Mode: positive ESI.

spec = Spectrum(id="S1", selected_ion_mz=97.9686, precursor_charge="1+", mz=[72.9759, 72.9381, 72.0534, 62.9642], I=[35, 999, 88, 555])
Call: Likely inorganic or metal-containing ion. A better scan would help confirm this. Elutes at 311 s.

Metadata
Organism: Homo sapiens
Mass spectrometer: 6540 Q-TOF LC/MS
Preparation in this study: Intracellular metabolites extracted with cold acetonitrile/water and methanol:ACN:water; HSS T3 C18 reversed-phase UPLC, Agilent 6540 Q-TOF, positive mode, data-dependent MS/MS.
Treatment: unstimulated control
Material: MAIT cells (CD161+ TCR Va7.2+), intracellular extract
Time: 16 h
Dataset: Metabolomics Workbench ST001653 - GNPS Mucosal-Associated-Invariant-T (MAIT) cells stimulated with IL-12/IL-12, anti-CD3/CD28 or both for 16 hours
MassIVE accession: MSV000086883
